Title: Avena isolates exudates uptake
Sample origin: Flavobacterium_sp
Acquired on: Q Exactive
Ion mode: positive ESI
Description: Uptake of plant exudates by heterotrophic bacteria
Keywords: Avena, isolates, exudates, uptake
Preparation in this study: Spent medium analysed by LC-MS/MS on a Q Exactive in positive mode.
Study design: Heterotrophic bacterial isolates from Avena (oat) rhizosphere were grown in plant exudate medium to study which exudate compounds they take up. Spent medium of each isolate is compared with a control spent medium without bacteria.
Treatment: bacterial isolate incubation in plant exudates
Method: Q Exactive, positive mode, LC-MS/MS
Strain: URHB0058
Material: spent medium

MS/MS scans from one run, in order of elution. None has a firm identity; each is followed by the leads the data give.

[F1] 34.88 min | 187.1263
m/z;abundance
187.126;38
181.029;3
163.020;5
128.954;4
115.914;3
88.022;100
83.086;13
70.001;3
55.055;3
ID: Small ions: 83.086 C6H11+.

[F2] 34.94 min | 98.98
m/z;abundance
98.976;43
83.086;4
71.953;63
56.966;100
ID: Likely inorganic or metal-containing ion. Confidence 0.80.

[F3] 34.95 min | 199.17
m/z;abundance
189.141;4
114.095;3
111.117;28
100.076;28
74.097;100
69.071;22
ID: Small ions: 111.117 C8H15+, 69.071 C5H9+.

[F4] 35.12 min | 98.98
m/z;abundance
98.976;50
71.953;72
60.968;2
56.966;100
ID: Likely inorganic or metal-containing ion. This scan alone may not settle the call. Confidence 0.70.

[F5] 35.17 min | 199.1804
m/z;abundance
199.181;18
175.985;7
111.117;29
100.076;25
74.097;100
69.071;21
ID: Small ions: 111.117 C8H15+, 74.097 C4H12N+, 69.071 C5H9+.

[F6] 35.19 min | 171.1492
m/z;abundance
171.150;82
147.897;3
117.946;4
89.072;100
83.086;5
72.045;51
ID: Small ions: 89.072 C3H9N2O+, 83.086 C6H11+, 72.045 C3H6NO+.

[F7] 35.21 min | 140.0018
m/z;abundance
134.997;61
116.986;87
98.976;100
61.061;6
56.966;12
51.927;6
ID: Likely inorganic or metal-containing ion. Confidence 0.80.

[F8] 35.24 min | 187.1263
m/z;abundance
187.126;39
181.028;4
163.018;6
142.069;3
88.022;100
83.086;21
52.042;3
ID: Small ions: 83.086 C6H11+.

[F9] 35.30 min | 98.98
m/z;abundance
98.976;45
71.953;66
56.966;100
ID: Likely inorganic or metal-containing ion. Confidence 0.80.

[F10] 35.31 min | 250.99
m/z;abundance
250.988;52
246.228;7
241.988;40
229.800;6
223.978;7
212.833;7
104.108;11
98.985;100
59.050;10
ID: Likely inorganic or metal-containing ion. Confidence 0.80.

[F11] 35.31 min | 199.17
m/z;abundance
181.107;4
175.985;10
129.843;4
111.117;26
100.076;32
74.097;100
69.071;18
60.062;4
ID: Small ions: 111.117 C8H15+, 69.071 C5H9+.

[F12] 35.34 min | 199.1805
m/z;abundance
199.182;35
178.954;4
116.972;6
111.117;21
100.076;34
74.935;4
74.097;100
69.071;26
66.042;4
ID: Small ions: 111.117 C8H15+, 100.076 C5H10NO+, 74.097 C4H12N+, 69.071 C5H9+.

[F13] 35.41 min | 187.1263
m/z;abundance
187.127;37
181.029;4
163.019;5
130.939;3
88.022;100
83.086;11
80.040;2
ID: Small ions: 83.086 C6H11+.

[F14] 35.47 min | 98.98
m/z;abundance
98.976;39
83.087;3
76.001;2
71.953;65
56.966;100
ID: Likely inorganic or metal-containing ion. Confidence 0.80.

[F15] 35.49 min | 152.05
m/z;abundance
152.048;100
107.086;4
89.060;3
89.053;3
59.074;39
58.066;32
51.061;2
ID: Small ions: 89.060 C4H9O2+, 58.066 C3H8N+.

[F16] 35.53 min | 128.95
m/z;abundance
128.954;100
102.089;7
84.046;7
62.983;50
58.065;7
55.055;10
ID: Unassigned.
